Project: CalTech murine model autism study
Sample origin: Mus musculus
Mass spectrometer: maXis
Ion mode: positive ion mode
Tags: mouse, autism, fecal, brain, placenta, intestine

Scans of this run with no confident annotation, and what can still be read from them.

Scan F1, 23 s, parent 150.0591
150.0587|100.00 [precursor], 133.0315|55.52 [C5H9O2S+ loss of NH3], 104.0529|32.20 [C4H10NS+ loss of CH2O2], 102.0549|6.09 [C4H8NO2+ loss of CH4S], 128.0261|5.61, 131.0735|3.29, 148.0395|3.04, 84.9594|2.56, 103.0566|2.24, 105.0453|2.08, 85.0278|1.92, 91.0415|1.84, 134.0250|1.84, 105.8964|1.52
What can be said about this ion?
Likely Methionine, CSCCC(N)C(=O)O (C5H11NO2S, [M+H]+). Likely class: Carboxylic acids and derivatives. (p = 0.88).
Ranked candidates for C5H11NO2S [M+H]+: Methionine, CSCCC(N)C(=O)O (0.88) | not listed (0.12)

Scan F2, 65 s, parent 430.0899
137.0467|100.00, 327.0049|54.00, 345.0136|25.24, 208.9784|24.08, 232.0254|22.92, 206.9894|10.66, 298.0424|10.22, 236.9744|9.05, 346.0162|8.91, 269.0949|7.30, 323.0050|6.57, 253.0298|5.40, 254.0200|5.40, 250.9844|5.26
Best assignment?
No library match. Tentative formulas, best first: C16H20N3O9S+, score 0.10.

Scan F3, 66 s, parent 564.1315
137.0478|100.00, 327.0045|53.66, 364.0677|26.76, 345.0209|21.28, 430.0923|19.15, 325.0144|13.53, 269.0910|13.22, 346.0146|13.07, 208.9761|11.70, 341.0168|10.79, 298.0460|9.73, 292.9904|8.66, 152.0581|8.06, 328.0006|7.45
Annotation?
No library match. Tentative formulas, best first: C23H27NNaO14+, score 0.13.

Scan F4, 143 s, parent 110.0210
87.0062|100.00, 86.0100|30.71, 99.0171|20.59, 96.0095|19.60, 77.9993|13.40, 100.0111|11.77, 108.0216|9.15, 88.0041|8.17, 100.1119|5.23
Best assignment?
Reads as magnesium adduct ion (MgC2H4N3O+). This scan alone may not settle the call. (p = 0.90)

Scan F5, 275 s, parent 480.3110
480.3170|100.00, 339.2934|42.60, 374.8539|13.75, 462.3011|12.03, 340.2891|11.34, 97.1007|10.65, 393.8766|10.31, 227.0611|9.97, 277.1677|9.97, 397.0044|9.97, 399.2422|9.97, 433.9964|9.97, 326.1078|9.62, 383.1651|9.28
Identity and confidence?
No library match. Formula: undetermined. Losses from the precursor: H2O to 462.3011, C2H8NO4P to 339.2934.

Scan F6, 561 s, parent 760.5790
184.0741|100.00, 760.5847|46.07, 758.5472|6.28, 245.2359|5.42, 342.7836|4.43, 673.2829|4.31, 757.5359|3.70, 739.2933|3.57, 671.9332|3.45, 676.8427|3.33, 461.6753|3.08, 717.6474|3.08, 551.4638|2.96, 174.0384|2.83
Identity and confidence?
C42H83NO8P+; most likely C42H82NO8P as [M+H]+. No structure assigned. Likely class: Glycerophospholipids. (p = 0.75)

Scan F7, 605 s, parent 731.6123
184.0746|100.00 [C12H10NO+], 185.0802|10.07, 125.0014|5.95, 179.0424|5.83, 339.2913|4.92, 697.6979|4.81, 729.4648|4.46, 134.0166|4.23, 448.7124|4.12, 530.5930|3.55, 86.0957|3.43, 185.0507|3.43, 318.0179|3.43, 419.2583|3.43
Which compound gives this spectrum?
Tentative composition C41H84N2O6P+. This scan alone may not settle the call. (p = 0.84)

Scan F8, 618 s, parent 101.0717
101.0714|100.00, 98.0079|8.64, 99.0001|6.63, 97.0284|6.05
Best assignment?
Tentative composition C4H9N2O+. This scan alone may not settle the call.

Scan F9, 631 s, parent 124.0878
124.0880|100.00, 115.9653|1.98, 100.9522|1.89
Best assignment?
Tentative composition C6H10N3+. This scan alone may not settle the call.

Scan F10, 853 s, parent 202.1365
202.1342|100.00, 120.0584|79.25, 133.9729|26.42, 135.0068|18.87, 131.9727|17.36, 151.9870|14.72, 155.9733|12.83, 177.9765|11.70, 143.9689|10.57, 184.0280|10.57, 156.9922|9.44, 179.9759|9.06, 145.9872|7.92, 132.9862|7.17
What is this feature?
Tentative composition C11H21ClN+. This scan alone may not settle the call.

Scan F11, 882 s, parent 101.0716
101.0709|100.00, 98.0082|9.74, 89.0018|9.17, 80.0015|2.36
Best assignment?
Tentative composition C4H9N2O+. This scan alone may not settle the call.
